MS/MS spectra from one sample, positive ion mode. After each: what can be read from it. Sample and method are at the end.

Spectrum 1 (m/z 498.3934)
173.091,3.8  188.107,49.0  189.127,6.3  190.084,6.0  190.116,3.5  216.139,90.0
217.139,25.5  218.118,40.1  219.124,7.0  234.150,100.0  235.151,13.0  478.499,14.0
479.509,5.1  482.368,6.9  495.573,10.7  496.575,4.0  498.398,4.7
Tentative composition C32H52NO3+. (p = 0.59). RT 10.7 min.
Peaks: 188.107 C12H14NO+ | 189.127 C13H17O+ | 216.139 C14H18NO+ | 218.118 C13H16NO2+ | 234.150 C14H20NO2+ | 498.398 precursor

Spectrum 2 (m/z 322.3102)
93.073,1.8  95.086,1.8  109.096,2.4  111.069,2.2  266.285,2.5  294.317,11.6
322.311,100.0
Tentative composition C21H40NO+. RT 10.6 min.

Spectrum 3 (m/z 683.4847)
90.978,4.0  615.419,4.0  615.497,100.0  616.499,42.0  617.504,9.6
Candidate ion formulas, none certain: C39H72O5PS+ (score 0.08, explains 86%). RT 11.9 min.

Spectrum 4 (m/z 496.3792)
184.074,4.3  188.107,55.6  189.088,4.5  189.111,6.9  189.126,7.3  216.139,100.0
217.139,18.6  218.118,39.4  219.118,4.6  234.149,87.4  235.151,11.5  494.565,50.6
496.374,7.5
Tentative composition C32H50NO3+. A better scan would help confirm this. (p = 0.69). RT 10.4 min.
Peaks: 188.107 C12H14NO+ | 189.126 C13H17O+ | 216.139 C14H18NO+ | 218.118 C13H16NO2+ | 234.149 C14H20NO2+ | 496.374 precursor

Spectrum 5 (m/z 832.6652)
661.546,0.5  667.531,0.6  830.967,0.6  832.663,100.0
Composition C48H91NNaO8+; not identified further. This ion alone may not settle the call. RT 12.4 min.

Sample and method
Source given for the study: food metagenome
Instrument: maXis
Preparation in this study: Standard ethanol extraction; C18 reversed-phase UHPLC on a Bruker maXis Impact, positive-mode LC-MS/MS.
Method: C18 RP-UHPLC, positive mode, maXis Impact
Extract: ethanol
Data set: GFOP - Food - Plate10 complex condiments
